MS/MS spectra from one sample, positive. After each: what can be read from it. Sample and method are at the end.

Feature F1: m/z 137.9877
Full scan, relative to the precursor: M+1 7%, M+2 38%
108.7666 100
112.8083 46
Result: Reads as inorganic or metal-containing ion. This scan alone may not settle the call. Confidence 0.77. RT 5.9 min. CE 15.

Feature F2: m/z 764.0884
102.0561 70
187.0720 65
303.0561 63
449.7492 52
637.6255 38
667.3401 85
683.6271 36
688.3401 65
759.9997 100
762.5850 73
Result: No formula scored well. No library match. The spectrum may be mixed. RT 6.0 min. CE 15.

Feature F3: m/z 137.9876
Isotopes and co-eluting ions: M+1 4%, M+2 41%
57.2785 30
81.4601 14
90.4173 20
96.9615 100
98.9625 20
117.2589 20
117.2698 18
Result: Reads as inorganic or metal-containing ion. This scan alone may not settle the call. Confidence 0.78. RT 6.0 min. CE 15.

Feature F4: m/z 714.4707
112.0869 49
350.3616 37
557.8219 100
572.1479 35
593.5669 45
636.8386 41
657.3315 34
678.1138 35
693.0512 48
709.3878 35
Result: No formula scored well. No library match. The spectrum may be mixed. RT 6.2 min. CE 15.

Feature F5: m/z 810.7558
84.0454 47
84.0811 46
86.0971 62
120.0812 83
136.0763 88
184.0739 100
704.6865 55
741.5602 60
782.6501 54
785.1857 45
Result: No formula scored well. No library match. The spectrum may be mixed. RT 6.2 min. CE 15.

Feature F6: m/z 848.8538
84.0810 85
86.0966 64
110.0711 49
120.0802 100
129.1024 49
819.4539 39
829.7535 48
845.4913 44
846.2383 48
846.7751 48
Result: No formula scored well. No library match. The spectrum may be mixed. RT 6.2 min. CE 15.

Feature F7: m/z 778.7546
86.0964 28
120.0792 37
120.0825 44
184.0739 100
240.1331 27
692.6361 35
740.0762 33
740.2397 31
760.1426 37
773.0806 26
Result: No formula scored well. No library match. The spectrum may be mixed. RT 6.3 min. CE 15.

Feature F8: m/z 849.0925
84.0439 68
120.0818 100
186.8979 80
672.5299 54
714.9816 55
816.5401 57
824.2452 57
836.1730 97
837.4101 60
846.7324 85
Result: No formula scored well. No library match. The spectrum may be mixed. RT 6.4 min. CE 15.

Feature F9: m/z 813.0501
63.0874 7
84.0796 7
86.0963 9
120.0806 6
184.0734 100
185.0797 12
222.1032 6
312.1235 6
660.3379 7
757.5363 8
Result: No formula scored well. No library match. The spectrum may be mixed. RT 6.4 min. CE 15.

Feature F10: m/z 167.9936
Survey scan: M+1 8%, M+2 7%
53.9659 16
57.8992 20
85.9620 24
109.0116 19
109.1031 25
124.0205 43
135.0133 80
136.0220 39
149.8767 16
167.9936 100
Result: [M+H]+ of C7H5NS2; best candidate, uncertain: 2-Mercaptobenzothiazole, Sc1nc2ccccc2s1. RT 6.5 min. CE 15.

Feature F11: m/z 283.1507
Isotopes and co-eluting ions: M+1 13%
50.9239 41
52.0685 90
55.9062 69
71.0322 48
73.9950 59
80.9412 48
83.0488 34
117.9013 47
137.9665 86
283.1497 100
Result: No formula scored well. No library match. RT 6.7 min. CE 15.

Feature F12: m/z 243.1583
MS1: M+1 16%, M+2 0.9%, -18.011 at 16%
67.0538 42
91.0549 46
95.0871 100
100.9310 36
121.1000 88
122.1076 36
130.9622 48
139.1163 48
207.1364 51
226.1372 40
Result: Ion formula probably C13H23O4+. The call may need more than this one scan. Much of the strong signal is not assigned to this ion. RT 6.8 min. CE 15.

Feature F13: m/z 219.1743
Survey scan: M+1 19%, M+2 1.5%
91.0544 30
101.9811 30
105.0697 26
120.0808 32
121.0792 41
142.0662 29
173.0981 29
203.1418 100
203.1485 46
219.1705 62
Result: No formula scored well. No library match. RT 6.8 min. CE 15.

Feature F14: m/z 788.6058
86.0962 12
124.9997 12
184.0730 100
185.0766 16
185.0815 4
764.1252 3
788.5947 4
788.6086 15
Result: The ion is C44H85NO8P+. Likely class: Glycerophospholipids. The selected precursor is its M+2 isotope peak. Confidence 0.93. The spectrum may be mixed. RT 6.8 min. CE 15.

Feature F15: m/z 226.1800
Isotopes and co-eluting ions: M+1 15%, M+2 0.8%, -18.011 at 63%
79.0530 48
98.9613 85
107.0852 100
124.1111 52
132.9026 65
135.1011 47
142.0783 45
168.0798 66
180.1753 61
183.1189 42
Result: Ion formula probably C13H24NO2+. Much of the strong signal is not assigned to this ion. RT 7.0 min. CE 15.

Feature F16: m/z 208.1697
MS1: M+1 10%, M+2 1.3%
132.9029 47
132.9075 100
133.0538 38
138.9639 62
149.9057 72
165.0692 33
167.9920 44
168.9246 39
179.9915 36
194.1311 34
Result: Ion formula probably C13H22NO+. Another ion of the same compound would help confirm this. Much of the strong signal is not assigned to this ion. RT 7.0 min. CE 15.

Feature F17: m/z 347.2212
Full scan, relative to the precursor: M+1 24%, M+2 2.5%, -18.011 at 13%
80.9972 88 C4HO2+
91.0540 59 C7H7+
105.0700 100 C8H9+
117.0686 59
123.0797 50 C8H11O+
143.0871 43
164.1147 41
169.1019 56 C13H13+
293.1870 48
329.2095 47 C21H29O3+ loss of H2O
Result: Likely Corticosterone, CC12CCC(=O)C=C1CCC1C2C(O)CC2(C)C(C(=O)CO)CCC12 or a close isomer (C21H30O4, [M+H]+). Likely class: Steroids and steroid derivatives. Confidence 0.83. RT 7.0 min. CE 15.
Chance of each structure for C21H30O4 [M+H]+: Corticosterone, CC12CCC(=O)C=C1CCC1C2C(O)CC2(C)C(C(=O)CO)CCC12 43%; 21-Deoxycortisol, CC(=O)C1(O)CCC2C3CCC4=CC(=O)CCC4(C)C3C(O)CC21C 15%; CC(=O)C1CCC2C3=CC(=O)C4CC(O)C(O)CC4(C)C3CCC12C 8%; 6beta,11alpha-Dihydroxyprogesterone, CC(=O)C1CCC2C3CC(O)C4=CC(=O)CCC4(C)C3C(O)CC12C 5%; 11alpha,15alpha-Dihydroxypregn-4-ene-3,20-dione, CC(=O)C1CC(O)C2C3CCC4=CC(=O)CCC4(C)C3C(O)CC12C 4%; something else 25%

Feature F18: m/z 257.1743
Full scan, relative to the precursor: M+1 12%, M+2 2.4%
55.0547 23 C4H7+
69.0695 25 C5H9+
97.1020 36 C7H13+
107.0857 77 C8H11+
109.0656 30 C7H9O+
122.0977 66
125.0962 100 C8H13O+
158.8679 19
220.0527 20
239.1686 27
Result: Ion formula probably C14H25O4+. Confidence 0.56. RT 7.1 min. CE 15.

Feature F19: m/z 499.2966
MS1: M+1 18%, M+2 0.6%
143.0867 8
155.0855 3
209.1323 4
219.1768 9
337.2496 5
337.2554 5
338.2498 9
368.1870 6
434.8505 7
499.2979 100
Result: No formula scored well. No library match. RT 7.2 min. CE 15.

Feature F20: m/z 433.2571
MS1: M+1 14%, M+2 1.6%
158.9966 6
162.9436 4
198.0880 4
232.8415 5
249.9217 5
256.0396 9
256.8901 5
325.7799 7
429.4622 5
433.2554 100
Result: Reads as multiply charged ion. Another ion of the same compound would help confirm this. Confidence 0.90. RT 7.2 min. CE 15.

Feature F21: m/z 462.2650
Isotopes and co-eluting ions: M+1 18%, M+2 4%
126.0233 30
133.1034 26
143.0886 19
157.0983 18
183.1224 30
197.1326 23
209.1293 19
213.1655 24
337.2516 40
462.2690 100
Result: Ion formula probably C26H40NO4S+. This scan alone may not settle the call. RT 7.3 min. CE 15.

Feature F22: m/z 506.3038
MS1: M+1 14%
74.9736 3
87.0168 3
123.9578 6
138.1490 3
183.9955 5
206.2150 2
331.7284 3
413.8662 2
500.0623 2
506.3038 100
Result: Reads as multiply charged ion. Another ion of the same compound would help confirm this. Confidence 0.90. RT 7.3 min. CE 15.

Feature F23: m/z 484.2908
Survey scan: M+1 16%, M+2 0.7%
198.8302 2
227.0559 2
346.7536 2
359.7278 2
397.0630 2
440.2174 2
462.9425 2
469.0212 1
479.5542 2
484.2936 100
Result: Reads as multiply charged ion. Another ion of the same compound would help confirm this. Confidence 0.90. RT 7.3 min. CE 15.

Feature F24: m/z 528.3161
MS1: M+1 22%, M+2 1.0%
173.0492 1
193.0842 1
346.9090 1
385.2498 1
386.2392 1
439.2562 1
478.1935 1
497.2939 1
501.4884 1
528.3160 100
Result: Reads as multiply charged ion. Another ion of the same compound would help confirm this. Confidence 0.90. RT 7.3 min. CE 15.

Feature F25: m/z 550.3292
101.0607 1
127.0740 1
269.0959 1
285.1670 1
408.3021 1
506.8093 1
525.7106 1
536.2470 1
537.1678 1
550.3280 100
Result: Reads as multiply charged ion. Another ion of the same compound would help confirm this. Confidence 0.90. The spectrum may be mixed. RT 7.3 min. CE 15.

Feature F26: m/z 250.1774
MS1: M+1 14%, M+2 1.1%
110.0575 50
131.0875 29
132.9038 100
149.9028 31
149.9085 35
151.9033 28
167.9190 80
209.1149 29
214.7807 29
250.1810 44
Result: No formula scored well. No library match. RT 7.4 min. CE 15.

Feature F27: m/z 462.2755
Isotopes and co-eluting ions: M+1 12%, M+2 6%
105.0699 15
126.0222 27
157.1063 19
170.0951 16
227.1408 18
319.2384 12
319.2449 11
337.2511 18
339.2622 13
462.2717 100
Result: No formula scored well. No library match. RT 7.4 min. CE 15.

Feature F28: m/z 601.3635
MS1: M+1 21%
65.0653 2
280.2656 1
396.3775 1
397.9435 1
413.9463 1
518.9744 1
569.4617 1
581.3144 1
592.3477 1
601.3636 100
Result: Reads as multiply charged ion. Another ion of the same compound would help confirm this. Confidence 0.90. RT 7.4 min. CE 15.

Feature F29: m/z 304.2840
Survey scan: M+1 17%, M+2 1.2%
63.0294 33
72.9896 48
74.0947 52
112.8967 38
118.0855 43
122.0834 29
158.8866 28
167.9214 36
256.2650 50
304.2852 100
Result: The ion is C17H38NO3+. This scan alone may not settle the call. Much of the strong signal is not assigned to this ion. RT 7.5 min. CE 15.

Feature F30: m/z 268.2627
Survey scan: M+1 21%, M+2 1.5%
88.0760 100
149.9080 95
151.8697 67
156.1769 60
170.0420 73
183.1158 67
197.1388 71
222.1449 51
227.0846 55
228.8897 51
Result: Ion formula probably C17H34NO+. Another ion of the same compound would help confirm this. Much of the strong signal is not assigned to this ion. RT 7.7 min. CE 15.

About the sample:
Mass spectrometer: Waters SYNAPT G2-S
